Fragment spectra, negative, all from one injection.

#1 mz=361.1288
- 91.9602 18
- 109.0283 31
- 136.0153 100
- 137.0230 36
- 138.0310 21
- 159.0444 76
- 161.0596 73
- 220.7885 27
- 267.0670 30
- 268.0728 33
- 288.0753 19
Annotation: The ion is C19H21O7-.

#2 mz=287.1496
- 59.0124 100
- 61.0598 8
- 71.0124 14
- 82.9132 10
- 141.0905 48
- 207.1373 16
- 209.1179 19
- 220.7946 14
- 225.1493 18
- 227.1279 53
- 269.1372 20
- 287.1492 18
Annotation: The ion is C14H23O6-.

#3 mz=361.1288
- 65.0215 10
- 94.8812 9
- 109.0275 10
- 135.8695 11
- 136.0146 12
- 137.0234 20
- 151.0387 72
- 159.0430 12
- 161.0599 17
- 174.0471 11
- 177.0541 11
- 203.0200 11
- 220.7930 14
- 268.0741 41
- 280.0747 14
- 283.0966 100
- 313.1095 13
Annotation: The ion is C19H21O7-.

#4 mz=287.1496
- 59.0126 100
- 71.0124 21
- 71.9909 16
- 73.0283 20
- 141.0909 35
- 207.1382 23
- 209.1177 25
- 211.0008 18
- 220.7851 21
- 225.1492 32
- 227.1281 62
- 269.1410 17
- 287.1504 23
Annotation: The ion is C14H23O6-.

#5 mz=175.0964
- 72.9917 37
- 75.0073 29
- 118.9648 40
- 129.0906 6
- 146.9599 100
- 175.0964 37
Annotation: Likely inorganic or metal-containing ion. This scan alone may not settle the call.

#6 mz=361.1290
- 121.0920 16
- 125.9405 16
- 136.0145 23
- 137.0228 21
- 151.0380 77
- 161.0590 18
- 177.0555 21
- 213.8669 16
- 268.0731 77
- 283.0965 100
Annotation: The ion is C19H21O7-.

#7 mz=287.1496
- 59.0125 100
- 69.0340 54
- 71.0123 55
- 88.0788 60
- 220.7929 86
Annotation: Best ion formula, uncertain: C14H23O6-. Some main peaks are unassigned, so the spectrum may be mixed.

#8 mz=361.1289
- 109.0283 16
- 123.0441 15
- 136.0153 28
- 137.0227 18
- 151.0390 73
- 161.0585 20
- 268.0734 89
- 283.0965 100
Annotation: The ion is C19H21O7-.

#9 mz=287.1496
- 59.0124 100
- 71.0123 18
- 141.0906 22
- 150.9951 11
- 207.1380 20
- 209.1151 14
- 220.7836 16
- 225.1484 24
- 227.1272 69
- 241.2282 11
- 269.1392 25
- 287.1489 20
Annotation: The ion is C14H23O6-.

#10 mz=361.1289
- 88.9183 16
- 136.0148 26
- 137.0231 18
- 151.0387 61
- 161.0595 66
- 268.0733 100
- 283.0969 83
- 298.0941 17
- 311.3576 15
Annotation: The ion is C19H21O7-.

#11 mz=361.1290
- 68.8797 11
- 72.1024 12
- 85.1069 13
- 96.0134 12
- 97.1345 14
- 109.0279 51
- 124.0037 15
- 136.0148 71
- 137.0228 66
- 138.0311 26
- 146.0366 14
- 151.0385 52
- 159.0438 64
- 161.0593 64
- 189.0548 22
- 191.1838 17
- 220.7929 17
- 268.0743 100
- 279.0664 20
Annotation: Tentatively COc1cc(C2OCC(C(O)c3ccc(O)c(O)c3)C2CO)ccc1O or a related isomer (C19H22O7, [M-H]-). Some main peaks are unassigned, so the spectrum may be mixed.

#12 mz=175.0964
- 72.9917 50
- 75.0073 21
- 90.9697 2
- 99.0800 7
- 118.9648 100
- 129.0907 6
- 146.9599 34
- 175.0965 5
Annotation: Likely inorganic or metal-containing ion.

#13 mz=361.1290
- 89.0446 7
- 151.0389 44
- 283.0972 100 = C17H15O4- (loss of C2H6O3)
- 313.1068 29
Annotation: Tentatively 7-Hydroxytaxiresinol, COc1cc(C(O)C2COC(c3ccc(O)c(O)c3)C2CO)ccc1O or a related isomer (C19H22O7, [M-H]-).
Structure candidates for C19H22O7 [M-H]-, most likely first: 7-Hydroxytaxiresinol, COc1cc(C(O)C2COC(c3ccc(O)c(O)c3)C2CO)ccc1O (0.24); COc1cc(C2OCC(C(O)c3ccc(O)c(O)c3)C2CO)ccc1O (0.05); something else (0.71)

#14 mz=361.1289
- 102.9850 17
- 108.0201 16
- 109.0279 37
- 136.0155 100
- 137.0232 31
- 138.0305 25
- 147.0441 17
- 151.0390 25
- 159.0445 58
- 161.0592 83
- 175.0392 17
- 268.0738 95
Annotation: The ion is C19H21O7-.

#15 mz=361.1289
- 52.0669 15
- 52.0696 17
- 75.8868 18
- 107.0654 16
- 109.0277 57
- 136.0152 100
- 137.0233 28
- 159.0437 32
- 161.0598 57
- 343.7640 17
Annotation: The ion is C19H21O7-.
